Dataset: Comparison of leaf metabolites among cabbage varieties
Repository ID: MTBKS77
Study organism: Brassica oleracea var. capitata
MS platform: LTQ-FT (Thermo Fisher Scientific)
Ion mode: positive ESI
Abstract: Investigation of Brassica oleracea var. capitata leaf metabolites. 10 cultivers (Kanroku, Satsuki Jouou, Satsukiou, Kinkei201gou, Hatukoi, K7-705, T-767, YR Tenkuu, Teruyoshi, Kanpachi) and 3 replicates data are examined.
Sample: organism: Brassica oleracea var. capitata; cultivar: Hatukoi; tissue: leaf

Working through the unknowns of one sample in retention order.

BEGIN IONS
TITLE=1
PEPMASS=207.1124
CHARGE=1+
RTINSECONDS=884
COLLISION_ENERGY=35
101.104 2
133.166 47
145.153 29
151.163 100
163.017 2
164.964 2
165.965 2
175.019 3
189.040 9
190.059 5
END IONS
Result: Ion formula probably C11H15N2O2+. Another ion of the same compound would help confirm this. Some main peaks are unassigned, so the spectrum may be mixed.

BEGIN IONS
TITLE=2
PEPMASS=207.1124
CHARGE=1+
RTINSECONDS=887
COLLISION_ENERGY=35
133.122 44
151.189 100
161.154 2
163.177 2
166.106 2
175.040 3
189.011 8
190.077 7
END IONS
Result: Ion formula probably C11H15N2O2+. Another ion of the same compound would help confirm this. Some main peaks are unassigned, so the spectrum may be mixed.

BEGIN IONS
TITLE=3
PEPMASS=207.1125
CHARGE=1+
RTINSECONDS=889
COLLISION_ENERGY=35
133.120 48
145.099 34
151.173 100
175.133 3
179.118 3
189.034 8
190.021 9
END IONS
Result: Ion formula probably C11H15N2O2+. Another ion of the same compound would help confirm this. Some main peaks are unassigned, so the spectrum may be mixed.

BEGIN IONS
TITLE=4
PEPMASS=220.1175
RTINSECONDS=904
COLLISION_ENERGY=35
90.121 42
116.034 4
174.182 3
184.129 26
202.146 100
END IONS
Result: Ion formula C9H18NO5+; adduct and structure open. A better scan would help confirm this. Some main peaks are unassigned, so the spectrum may be mixed.

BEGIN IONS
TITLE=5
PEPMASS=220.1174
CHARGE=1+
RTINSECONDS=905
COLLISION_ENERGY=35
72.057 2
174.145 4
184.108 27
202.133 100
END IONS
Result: Ion formula C9H18NO5+; adduct and structure open. A better scan would help confirm this. Some main peaks are unassigned, so the spectrum may be mixed.

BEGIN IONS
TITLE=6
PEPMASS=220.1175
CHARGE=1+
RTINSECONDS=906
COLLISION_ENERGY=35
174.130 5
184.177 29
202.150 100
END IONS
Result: Ion formula C9H18NO5+; adduct and structure open. A better scan would help confirm this. Some main peaks are unassigned, so the spectrum may be mixed.

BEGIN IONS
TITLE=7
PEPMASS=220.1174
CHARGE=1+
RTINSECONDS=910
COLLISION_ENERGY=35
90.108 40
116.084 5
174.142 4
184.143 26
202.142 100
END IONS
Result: Ion formula C9H18NO5+; adduct and structure open. A better scan would help confirm this. Some main peaks are unassigned, so the spectrum may be mixed.

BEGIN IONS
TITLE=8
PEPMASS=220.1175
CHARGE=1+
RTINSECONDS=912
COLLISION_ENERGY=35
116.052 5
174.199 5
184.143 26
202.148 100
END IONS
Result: Ion formula C9H18NO5+; adduct and structure open. A better scan would help confirm this. Some main peaks are unassigned, so the spectrum may be mixed.

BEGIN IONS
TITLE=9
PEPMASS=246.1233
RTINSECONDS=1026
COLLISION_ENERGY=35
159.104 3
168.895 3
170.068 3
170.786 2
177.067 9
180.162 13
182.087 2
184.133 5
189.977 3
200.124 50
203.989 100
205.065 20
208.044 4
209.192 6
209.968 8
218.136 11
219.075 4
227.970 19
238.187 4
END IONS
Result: Ion formula probably C13H16N3O2+. A better scan would help confirm this. Some main peaks are unassigned, so the spectrum may be mixed.

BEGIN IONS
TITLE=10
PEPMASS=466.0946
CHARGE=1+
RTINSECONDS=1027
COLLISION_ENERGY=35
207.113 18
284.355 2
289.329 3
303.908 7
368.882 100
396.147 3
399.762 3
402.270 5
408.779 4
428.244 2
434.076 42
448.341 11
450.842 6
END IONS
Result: Reads as inorganic or metal-containing ion. A better scan would help confirm this.

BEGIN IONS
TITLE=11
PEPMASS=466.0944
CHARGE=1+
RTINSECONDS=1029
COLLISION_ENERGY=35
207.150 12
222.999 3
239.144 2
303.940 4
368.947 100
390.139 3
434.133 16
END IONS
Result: Reads as inorganic or metal-containing ion. A better scan would help confirm this.

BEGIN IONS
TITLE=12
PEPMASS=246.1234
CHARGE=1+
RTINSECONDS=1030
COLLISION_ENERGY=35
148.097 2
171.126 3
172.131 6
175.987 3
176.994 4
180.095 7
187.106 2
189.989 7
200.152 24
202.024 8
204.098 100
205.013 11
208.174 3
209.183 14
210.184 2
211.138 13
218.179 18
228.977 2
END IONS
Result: Ion formula probably C13H16N3O2+. A better scan would help confirm this. Some main peaks are unassigned, so the spectrum may be mixed.

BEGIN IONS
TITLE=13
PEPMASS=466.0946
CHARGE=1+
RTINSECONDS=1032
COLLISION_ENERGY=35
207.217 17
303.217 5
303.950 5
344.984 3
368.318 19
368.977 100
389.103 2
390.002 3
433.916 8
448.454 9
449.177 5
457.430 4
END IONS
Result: Reads as inorganic or metal-containing ion. A better scan would help confirm this.

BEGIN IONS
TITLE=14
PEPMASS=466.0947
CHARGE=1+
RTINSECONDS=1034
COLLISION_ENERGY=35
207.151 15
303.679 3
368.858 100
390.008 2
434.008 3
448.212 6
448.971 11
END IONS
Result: Reads as inorganic or metal-containing ion. A better scan would help confirm this.

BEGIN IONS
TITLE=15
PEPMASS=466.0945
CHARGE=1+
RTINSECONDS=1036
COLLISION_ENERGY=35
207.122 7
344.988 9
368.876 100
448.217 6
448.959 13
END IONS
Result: Reads as inorganic or metal-containing ion. A better scan would help confirm this.

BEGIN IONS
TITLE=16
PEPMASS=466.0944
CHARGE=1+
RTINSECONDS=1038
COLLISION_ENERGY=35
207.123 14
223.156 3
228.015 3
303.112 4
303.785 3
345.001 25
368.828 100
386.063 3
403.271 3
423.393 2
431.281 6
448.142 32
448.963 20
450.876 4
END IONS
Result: Reads as inorganic or metal-containing ion. A better scan would help confirm this.
